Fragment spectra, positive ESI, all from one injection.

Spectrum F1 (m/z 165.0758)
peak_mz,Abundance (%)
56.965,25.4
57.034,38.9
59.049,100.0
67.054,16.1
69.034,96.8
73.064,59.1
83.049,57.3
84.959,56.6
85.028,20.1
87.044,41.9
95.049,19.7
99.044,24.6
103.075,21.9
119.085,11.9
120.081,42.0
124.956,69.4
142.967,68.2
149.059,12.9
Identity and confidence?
Small ions: 103.075 C5H11O2+, 99.044 C5H7O2+, 87.044 C4H7O2+, 73.064 C4H9O+, 59.049 C3H7O+, 57.034 C3H5O+. Observed at 134 s.

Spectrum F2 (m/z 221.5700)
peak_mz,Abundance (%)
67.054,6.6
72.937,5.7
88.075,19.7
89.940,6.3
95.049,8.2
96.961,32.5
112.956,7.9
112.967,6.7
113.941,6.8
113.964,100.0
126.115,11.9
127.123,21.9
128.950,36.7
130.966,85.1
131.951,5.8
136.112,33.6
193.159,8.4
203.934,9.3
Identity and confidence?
Likely inorganic or metal-containing ion. Confidence 0.80. Observed at 135 s.

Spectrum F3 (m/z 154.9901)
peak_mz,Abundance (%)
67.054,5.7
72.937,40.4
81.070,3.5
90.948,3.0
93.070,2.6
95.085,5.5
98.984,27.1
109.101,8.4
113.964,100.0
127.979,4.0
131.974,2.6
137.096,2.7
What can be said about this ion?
Likely inorganic or metal-containing ion. Confidence 0.80. Observed at 135 s.

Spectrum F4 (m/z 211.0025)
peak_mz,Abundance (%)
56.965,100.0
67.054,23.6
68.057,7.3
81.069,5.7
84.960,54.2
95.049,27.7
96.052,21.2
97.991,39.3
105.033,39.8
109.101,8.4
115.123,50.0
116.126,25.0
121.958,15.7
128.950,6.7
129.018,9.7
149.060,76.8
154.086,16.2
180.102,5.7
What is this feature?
Not annotated. Observed at 135 s.

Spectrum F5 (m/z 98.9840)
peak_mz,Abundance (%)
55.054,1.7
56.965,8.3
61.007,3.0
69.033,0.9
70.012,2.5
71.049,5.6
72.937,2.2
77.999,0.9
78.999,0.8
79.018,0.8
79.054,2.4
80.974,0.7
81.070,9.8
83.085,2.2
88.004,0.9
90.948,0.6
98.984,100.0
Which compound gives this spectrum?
No annotation. Observed at 136 s.

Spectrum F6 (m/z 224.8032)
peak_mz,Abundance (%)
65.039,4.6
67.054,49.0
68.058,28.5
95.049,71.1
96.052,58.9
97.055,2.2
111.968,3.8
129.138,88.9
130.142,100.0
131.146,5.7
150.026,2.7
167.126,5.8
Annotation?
No confident match or formula. Observed at 137 s.

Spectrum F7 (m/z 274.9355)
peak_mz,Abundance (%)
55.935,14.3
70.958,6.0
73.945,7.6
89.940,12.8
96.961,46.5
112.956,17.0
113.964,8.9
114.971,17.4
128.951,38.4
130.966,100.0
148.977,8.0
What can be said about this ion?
Likely inorganic or metal-containing ion. Confidence 0.80. Observed at 142 s.

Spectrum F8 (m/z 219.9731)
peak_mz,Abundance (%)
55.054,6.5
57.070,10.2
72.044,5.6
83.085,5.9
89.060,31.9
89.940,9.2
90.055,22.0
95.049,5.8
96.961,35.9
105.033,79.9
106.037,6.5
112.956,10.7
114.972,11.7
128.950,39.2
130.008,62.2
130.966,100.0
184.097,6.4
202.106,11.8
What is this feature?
No confident match or formula. Observed at 142 s.

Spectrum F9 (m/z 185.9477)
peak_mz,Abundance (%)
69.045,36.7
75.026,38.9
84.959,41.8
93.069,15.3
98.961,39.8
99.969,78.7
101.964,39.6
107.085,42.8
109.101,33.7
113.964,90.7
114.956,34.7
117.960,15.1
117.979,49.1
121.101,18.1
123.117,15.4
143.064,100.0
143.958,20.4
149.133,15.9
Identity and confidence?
Likely inorganic or metal-containing ion. Confidence 0.80. Observed at 143 s.

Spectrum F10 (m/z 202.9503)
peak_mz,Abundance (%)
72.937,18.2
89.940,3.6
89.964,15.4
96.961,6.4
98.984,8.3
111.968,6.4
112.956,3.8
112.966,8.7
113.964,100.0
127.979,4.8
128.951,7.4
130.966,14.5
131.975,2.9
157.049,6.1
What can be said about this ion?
Likely inorganic or metal-containing ion. Confidence 0.80. Observed at 143 s.

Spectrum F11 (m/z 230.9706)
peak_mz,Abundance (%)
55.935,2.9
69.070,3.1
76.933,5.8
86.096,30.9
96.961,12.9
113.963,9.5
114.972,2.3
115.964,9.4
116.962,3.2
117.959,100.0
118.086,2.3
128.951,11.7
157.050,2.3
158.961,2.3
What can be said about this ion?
Likely inorganic or metal-containing ion. Confidence 0.80. Observed at 144 s.

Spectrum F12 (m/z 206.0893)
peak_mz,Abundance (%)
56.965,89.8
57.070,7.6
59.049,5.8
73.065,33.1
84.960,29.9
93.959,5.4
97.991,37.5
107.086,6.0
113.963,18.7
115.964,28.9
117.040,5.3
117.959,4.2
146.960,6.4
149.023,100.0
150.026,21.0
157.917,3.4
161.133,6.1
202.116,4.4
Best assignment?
Best ion formula, uncertain: C12H13O3+. What was isolated is the M+1 isotope of that ion. Observed at 150 s.

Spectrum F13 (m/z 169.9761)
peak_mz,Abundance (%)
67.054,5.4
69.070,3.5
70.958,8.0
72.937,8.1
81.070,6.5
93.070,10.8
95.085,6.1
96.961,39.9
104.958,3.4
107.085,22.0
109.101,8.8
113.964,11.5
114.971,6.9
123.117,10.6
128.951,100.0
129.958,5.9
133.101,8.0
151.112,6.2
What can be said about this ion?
Probably not a sample metabolite as such: iron adduct ion, FeC4H6N2O2+. Confidence 0.97. Observed at 153 s.

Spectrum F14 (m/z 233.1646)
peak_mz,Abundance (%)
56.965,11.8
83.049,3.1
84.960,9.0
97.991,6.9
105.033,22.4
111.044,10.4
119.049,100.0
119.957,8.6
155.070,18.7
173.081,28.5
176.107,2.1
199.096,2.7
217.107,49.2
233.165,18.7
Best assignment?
C14H21N2O+; most likely C14H20N2O as [M+H]+. No structure assigned. Confidence 0.75. Observed at 153 s.
Annotated peaks: 233.165: precursor; 119.049: C8H7O+; 105.033: C7H5O+

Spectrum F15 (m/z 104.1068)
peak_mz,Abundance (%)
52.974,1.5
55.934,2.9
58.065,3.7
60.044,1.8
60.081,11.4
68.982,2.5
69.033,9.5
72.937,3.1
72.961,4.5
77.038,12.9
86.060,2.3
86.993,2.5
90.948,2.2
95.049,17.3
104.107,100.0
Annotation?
Ion formula C5H14NO+; adduct and structure open. Observed at 154 s.

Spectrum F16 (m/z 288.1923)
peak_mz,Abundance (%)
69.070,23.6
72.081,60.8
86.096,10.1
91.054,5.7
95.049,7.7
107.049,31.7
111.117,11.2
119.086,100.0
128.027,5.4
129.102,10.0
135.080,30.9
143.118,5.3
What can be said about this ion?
Best ion formula, uncertain: C13H26N3O4+. Confidence 0.73. Observed at 160 s.
Annotated peaks: 143.118: C7H15N2O+; 135.080: C9H11O+; 129.102: C6H13N2O+; 119.086: C9H11+; 111.117: C8H15+; 107.049: C7H7O+; 95.049: C6H7O+; 91.054: C7H7+; 86.096: C5H12N+; 72.081: C4H10N+; 69.070: C5H9+

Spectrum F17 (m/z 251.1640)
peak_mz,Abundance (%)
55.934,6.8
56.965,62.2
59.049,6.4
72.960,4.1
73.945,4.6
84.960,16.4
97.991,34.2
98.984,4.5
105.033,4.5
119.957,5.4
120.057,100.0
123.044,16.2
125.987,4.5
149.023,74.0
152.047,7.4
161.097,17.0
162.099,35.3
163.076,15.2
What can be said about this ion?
C15H23O3+; most likely C15H22O3 as [M+H]+. No structure assigned. Much of the strong signal is not assigned to this ion. Observed at 162 s.

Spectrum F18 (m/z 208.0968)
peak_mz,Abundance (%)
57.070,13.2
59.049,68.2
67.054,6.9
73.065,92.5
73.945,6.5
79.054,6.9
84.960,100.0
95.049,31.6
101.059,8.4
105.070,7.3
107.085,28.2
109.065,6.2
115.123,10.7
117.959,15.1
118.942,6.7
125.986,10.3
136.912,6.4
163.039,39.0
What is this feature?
Best ion formula, uncertain: C11H14NO3+. Confidence 0.52. Observed at 165 s.
Annotated peaks: 163.039: C9H7O3+ (loss of C2H7N); 109.065: C7H9O+ (loss of C4H5NO2); 107.085: C8H11+; 105.070: C8H9+; 101.059: C5H9O2+; 95.049: C6H7O+; 79.054: C6H7+; 73.065: C4H9O+; 67.054: C5H7+; 59.049: C3H7O+; 57.070: C4H9+

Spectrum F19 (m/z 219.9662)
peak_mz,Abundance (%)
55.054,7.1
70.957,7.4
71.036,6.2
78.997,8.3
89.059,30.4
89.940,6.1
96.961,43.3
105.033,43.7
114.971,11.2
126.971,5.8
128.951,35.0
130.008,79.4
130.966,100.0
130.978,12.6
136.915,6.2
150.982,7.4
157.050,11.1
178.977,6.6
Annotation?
Probably not a sample metabolite as such: iron adduct ion, FeC5H8O6+. Confidence 0.50. Observed at 168 s.

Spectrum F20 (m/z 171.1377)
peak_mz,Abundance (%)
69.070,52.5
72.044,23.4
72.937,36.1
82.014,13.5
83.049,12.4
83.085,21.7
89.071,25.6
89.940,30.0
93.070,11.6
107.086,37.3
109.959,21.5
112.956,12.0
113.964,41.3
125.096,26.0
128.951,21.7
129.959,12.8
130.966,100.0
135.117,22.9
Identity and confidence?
C10H19O2+; most likely C10H18O2 as [M+H]+. No structure assigned. Much of the strong signal is not assigned to this ion. Observed at 168 s.

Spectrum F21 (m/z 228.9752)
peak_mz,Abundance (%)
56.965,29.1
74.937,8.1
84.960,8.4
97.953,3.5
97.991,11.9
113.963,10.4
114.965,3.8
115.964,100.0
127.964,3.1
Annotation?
Likely inorganic or metal-containing ion. Confidence 0.80. Observed at 171 s.

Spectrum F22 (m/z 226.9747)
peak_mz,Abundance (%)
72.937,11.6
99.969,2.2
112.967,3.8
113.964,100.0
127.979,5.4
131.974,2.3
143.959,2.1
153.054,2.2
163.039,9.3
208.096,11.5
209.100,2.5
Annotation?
Likely inorganic or metal-containing ion. Confidence 0.80. Observed at 172 s.

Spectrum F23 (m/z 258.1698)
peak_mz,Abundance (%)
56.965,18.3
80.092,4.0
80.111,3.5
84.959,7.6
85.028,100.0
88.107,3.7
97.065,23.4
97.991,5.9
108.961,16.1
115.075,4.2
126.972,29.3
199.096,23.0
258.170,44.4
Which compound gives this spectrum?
Best ion formula, uncertain: C13H24NO4+. The call may need more than this one scan. Confidence 0.81. Observed at 172 s.
Annotated peaks: 258.170: precursor; 199.096: C10H15O4+ (loss of C3H9N); 115.075: C6H11O2+; 97.065: C6H9O+; 85.028: C4H5O2+

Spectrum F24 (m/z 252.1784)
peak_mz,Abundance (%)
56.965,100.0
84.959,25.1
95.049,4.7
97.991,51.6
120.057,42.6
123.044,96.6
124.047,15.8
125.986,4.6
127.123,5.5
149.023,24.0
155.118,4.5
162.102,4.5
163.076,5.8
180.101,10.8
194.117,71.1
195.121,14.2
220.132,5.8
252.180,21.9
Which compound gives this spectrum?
Ion formula C14H23N2O2+; adduct and structure open. What was isolated is the M+1 isotope of that ion. Observed at 172 s.

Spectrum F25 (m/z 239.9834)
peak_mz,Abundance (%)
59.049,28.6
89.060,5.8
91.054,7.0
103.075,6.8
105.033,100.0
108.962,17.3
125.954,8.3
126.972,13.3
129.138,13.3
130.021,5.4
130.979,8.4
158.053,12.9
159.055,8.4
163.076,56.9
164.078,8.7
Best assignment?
Unknown. Observed at 173 s.

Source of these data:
Organisms in the study include: Aspergillaceae sp., Meruliaceae sp.
MS platform: Q Exactive Plus
This injection: extract: ethanol swab extract; method: reverse phase LC-MS/MS, Q Exactive Plus; material: surface swab of wetted wood coupon (microbial growth)
Title: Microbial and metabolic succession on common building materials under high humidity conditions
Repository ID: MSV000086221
